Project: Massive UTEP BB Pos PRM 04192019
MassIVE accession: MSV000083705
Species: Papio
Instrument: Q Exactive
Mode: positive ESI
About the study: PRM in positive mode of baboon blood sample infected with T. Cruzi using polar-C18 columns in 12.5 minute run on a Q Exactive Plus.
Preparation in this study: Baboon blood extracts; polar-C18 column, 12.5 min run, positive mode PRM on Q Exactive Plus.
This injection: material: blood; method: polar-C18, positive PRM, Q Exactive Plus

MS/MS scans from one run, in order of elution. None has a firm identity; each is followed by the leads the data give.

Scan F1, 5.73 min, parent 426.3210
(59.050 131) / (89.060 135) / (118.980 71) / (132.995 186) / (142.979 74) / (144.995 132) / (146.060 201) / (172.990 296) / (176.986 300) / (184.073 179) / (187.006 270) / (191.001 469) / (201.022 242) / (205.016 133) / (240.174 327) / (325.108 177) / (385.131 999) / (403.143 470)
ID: The ion is C24H44NO5+. A better scan would help confirm this. Much of the strong signal is not assigned to this ion.

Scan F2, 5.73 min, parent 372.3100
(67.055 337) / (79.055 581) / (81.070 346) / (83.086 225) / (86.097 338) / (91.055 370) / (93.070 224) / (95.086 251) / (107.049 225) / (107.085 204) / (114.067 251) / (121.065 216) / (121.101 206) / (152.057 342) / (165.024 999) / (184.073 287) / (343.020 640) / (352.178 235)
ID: The ion is C21H42NO4+. Likely class: Fatty Acyls. A better scan would help confirm this. (p = 0.94).
Annotated peaks: m/z 121.101 C9H13+; m/z 121.065 C8H9O+; m/z 107.085 C8H11+; m/z 107.049 C7H7O+; m/z 95.086 C7H11+; m/z 93.070 C7H9+; m/z 91.055 C7H7+; m/z 86.097 C5H12N+; m/z 83.086 C6H11+; m/z 81.070 C6H9+; m/z 79.055 C6H7+; m/z 67.055 C5H7+

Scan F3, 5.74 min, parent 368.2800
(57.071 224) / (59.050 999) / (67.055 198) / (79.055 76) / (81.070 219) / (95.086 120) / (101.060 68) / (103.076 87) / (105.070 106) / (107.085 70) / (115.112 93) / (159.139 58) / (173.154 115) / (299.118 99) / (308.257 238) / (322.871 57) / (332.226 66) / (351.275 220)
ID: Best ion formula, uncertain: C21H38NO4+. (p = 0.87).
Annotated peaks: m/z 308.257 C19H34NO2+ (C2H4O2 lost); m/z 173.154 C10H21O2+ (C11H17NO2 lost); m/z 159.139 C9H19O2+; m/z 115.112 C7H15O+; m/z 107.085 C8H11+; m/z 105.070 C8H9+; m/z 103.076 C5H11O2+; m/z 101.060 C5H9O2+; m/z 95.086 C7H11+; m/z 81.070 C6H9+; m/z 79.055 C6H7+; m/z 67.055 C5H7+; m/z 59.050 C3H7O+; m/z 57.071 C4H9+

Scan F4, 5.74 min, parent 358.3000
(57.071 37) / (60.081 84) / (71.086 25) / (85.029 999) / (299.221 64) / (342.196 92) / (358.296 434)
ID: Low-mass fragments fit 85.029 C4H5O2+, 60.081 C3H10N+. No confident formula. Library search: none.

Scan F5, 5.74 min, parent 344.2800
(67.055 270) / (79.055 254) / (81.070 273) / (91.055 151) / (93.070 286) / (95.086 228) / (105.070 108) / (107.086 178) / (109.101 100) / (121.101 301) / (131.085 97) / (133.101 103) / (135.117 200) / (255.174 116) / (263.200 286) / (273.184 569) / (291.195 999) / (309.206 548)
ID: Best ion formula, uncertain: C19H38NO4+. A better scan would help confirm this. (p = 0.89).
Annotated peaks: m/z 263.200 C17H27O2+ (C2H11NO2 lost); m/z 135.117 C10H15+; m/z 133.101 C10H13+; m/z 131.085 C10H11+; m/z 121.101 C9H13+; m/z 109.101 C8H13+; m/z 107.086 C8H11+; m/z 105.070 C8H9+; m/z 95.086 C7H11+; m/z 93.070 C7H9+; m/z 91.055 C7H7+; m/z 81.070 C6H9+; m/z 79.055 C6H7+; m/z 67.055 C5H7+

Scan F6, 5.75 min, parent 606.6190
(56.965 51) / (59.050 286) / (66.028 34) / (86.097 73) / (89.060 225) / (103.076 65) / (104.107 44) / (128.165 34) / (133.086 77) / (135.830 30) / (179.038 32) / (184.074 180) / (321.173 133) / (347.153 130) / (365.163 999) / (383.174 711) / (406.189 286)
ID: Low-mass fragments fit 89.060 C4H9O2+, 86.097 C5H12N+, 59.050 C3H7O+. No confident formula. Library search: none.

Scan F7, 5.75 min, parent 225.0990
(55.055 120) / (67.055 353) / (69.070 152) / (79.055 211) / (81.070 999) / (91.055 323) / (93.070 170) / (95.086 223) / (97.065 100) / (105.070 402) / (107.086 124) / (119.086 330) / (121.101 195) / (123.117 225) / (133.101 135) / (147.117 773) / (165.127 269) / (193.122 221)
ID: Low-mass fragments fit 107.086 C8H11+, 105.070 C8H9+, 95.086 C7H11+, 93.070 C7H9+, 91.055 C7H7+, 81.070 C6H9+, 79.055 C6H7+, 69.070 C5H9+, 67.055 C5H7+, 55.055 C4H7+. No confident formula. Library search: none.

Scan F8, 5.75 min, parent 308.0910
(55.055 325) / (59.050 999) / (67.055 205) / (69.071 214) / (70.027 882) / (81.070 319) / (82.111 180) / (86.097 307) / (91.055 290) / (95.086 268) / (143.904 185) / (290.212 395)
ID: Low-mass fragments fit 95.086 C7H11+, 91.055 C7H7+, 86.097 C5H12N+, 81.070 C6H9+, 69.071 C5H9+, 67.055 C5H7+, 59.050 C3H7O+, 55.055 C4H7+. No confident formula. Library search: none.

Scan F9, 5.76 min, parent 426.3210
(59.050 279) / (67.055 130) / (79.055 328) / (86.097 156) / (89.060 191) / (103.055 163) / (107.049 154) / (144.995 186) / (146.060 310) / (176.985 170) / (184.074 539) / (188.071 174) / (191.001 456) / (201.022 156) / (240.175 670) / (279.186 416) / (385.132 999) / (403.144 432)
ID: Low-mass fragments fit 103.055 C8H7+, 89.060 C4H9O2+, 86.097 C5H12N+, 79.055 C6H7+, 67.055 C5H7+, 59.050 C3H7O+. No confident formula. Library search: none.

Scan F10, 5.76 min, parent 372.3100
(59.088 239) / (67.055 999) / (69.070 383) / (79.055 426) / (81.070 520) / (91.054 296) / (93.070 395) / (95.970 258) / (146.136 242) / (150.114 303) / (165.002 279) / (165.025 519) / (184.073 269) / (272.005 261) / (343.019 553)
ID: The ion is C21H42NO4+. Likely class: Fatty Acyls. A better scan would help confirm this. (p = 0.95).
Annotated peaks: m/z 150.114 C6H16NO3+; m/z 93.070 C7H9+; m/z 91.054 C7H7+; m/z 81.070 C6H9+; m/z 79.055 C6H7+; m/z 69.070 C5H9+; m/z 67.055 C5H7+

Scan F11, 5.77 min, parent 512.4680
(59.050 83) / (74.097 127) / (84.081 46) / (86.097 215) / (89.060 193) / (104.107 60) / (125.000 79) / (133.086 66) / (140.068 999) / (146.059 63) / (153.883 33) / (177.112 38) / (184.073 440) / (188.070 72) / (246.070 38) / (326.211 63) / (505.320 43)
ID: Low-mass fragments fit 104.107 C5H14NO+, 89.060 C4H9O2+, 86.097 C5H12N+, 74.097 C4H12N+, 59.050 C3H7O+. No confident formula. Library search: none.

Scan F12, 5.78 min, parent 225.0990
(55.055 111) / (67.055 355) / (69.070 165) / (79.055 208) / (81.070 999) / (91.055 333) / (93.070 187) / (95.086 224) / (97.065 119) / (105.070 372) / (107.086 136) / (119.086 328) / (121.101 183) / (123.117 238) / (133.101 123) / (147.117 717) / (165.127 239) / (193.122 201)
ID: Low-mass fragments fit 121.101 C9H13+, 119.086 C9H11+, 107.086 C8H11+, 105.070 C8H9+, 95.086 C7H11+, 93.070 C7H9+, 91.055 C7H7+, 81.070 C6H9+, 79.055 C6H7+, 69.070 C5H9+, 67.055 C5H7+, 55.055 C4H7+. No confident formula. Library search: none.

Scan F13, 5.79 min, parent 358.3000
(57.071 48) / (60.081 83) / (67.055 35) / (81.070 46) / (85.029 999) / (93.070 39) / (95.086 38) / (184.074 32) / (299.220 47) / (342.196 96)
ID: Low-mass fragments fit 85.029 C4H5O2+, 60.081 C3H10N+. No confident formula. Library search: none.

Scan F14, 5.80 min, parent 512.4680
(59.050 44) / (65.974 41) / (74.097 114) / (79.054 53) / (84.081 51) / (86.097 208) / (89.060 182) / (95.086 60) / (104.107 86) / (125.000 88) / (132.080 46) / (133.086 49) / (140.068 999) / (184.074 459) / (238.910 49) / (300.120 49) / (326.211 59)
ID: Low-mass fragments fit 104.107 C5H14NO+, 95.086 C7H11+, 89.060 C4H9O2+, 86.097 C5H12N+, 84.081 C5H10N+, 79.054 C6H7+, 74.097 C4H12N+. No confident formula. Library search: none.

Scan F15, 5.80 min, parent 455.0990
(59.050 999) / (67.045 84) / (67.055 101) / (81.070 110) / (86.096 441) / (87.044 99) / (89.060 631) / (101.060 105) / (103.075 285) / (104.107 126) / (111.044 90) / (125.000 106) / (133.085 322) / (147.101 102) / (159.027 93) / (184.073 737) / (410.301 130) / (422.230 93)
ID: Low-mass fragments fit 104.107 C5H14NO+, 89.060 C4H9O2+, 87.044 C4H7O2+, 86.096 C5H12N+, 81.070 C6H9+, 67.055 C5H7+, 59.050 C3H7O+. No confident formula. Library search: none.

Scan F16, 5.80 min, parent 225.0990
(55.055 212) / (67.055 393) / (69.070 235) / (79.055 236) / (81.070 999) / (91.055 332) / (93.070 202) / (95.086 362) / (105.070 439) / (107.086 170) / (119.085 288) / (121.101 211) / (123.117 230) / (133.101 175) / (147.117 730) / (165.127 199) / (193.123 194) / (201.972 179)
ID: Low-mass fragments fit 107.086 C8H11+, 105.070 C8H9+, 95.086 C7H11+, 93.070 C7H9+, 91.055 C7H7+, 81.070 C6H9+, 79.055 C6H7+, 69.070 C5H9+, 67.055 C5H7+, 55.055 C4H7+. No confident formula. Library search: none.

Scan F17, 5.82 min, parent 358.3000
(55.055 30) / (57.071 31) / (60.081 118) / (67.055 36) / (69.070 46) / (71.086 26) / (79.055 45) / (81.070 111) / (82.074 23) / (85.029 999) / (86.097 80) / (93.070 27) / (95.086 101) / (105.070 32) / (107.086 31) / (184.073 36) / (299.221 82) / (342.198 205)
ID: Low-mass fragments fit 95.086 C7H11+, 86.097 C5H12N+, 85.029 C4H5O2+, 81.070 C6H9+, 60.081 C3H10N+. No confident formula. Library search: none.

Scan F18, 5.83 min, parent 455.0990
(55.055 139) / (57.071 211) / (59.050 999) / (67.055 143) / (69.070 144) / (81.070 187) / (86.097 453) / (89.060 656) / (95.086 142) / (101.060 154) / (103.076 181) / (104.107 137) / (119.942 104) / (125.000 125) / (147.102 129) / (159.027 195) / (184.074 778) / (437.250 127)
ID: Low-mass fragments fit 104.107 C5H14NO+, 95.086 C7H11+, 89.060 C4H9O2+, 86.097 C5H12N+, 81.070 C6H9+, 69.070 C5H9+, 67.055 C5H7+, 59.050 C3H7O+, 57.071 C4H9+, 55.055 C4H7+. Tentative formulas, best first: C17H20N4O9P+, score 0.08. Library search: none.

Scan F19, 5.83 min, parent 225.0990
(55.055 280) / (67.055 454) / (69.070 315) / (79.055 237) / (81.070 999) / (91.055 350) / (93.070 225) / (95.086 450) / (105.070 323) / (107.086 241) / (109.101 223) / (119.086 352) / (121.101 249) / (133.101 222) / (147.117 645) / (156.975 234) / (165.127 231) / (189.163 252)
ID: Low-mass fragments fit 121.101 C9H13+, 119.086 C9H11+, 109.101 C8H13+, 107.086 C8H11+, 105.070 C8H9+, 95.086 C7H11+, 93.070 C7H9+, 91.055 C7H7+, 81.070 C6H9+, 79.055 C6H7+, 69.070 C5H9+, 67.055 C5H7+, 55.055 C4H7+. No confident formula. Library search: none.

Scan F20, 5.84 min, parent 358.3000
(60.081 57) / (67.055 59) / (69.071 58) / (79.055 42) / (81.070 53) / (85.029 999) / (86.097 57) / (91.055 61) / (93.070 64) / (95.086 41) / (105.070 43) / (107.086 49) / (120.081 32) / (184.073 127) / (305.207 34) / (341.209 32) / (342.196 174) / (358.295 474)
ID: Low-mass fragments fit 93.070 C7H9+, 91.055 C7H7+, 86.097 C5H12N+, 85.029 C4H5O2+, 81.070 C6H9+, 69.071 C5H9+, 67.055 C5H7+, 60.081 C3H10N+. No confident formula. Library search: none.

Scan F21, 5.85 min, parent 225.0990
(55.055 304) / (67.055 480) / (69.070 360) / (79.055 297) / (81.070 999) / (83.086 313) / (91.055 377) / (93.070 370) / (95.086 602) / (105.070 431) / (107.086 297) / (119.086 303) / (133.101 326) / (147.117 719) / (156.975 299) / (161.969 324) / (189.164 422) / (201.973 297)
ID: Low-mass fragments fit 119.086 C9H11+, 107.086 C8H11+, 105.070 C8H9+, 95.086 C7H11+, 93.070 C7H9+, 91.055 C7H7+, 83.086 C6H11+, 81.070 C6H9+, 79.055 C6H7+, 69.070 C5H9+, 67.055 C5H7+, 55.055 C4H7+. No confident formula. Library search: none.

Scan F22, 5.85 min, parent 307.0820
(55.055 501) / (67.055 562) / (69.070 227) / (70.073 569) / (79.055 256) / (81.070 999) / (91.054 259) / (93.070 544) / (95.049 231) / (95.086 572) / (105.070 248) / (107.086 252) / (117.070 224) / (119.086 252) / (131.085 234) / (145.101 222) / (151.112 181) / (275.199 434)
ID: Best ion formula, uncertain: C15H15O7+. This spectrum alone may not be enough to confirm it. (p = 0.53).
Annotated peaks: m/z 145.101 C11H13+ (C4H2O7 lost); m/z 131.085 C10H11+ (C5H4O7 lost); m/z 119.086 C9H11+ (C6H4O7 lost); m/z 117.070 C9H9+ (C6H6O7 lost); m/z 107.086 C8H11+ (C7H4O7 lost); m/z 105.070 C8H9+; m/z 95.086 C7H11+; m/z 95.049 C6H7O+; m/z 93.070 C7H9+; m/z 91.054 C7H7+; m/z 81.070 C6H9+; m/z 79.055 C6H7+; m/z 69.070 C5H9+; m/z 67.055 C5H7+; m/z 55.055 C4H7+

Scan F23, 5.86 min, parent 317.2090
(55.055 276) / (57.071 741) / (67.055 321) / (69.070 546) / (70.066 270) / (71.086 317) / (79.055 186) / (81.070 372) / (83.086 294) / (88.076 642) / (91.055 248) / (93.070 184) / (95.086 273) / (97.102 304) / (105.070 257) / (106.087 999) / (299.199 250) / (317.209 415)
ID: Losses from the precursor: H2O to 299.199. Tentative formulas, best first: C15H29N2O5+, score 0.53. If right, neutral C15H28N2O5, [M+H]+. Under C15H29N2O5+: assigned ions: 299.199 C15H27N2O4+, 106.087 C4H12NO2+, 105.070 C8H9+, 97.102 C7H13+, 95.086 C7H11+, 93.070 C7H9+, 91.055 C7H7+, 88.076 C4H10NO+, 83.086 C6H11+, 81.070 C6H9+, 79.055 C6H7+, 71.086 C5H11+, 70.066 C4H8N+, 69.070 C5H9+, 67.055 C5H7+, 57.071 C4H9+, 55.055 C4H7+. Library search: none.

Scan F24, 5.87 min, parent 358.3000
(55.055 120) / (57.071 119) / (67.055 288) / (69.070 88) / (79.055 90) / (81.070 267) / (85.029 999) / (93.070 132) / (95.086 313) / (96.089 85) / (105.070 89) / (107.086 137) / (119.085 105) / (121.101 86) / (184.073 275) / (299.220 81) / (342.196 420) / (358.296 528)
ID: Low-mass fragments fit 107.086 C8H11+, 95.086 C7H11+, 93.070 C7H9+, 85.029 C4H5O2+, 81.070 C6H9+, 79.055 C6H7+, 69.070 C5H9+, 67.055 C5H7+, 57.071 C4H9+, 55.055 C4H7+. No confident formula. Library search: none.

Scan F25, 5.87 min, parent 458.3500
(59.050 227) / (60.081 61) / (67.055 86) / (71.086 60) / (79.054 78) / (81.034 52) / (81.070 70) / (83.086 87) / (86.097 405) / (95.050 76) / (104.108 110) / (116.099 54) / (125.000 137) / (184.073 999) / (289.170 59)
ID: Low-mass fragments fit 104.108 C5H14NO+, 86.097 C5H12N+, 83.086 C6H11+, 81.070 C6H9+, 79.054 C6H7+, 71.086 C5H11+, 67.055 C5H7+, 60.081 C3H10N+, 59.050 C3H7O+. No confident formula. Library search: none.
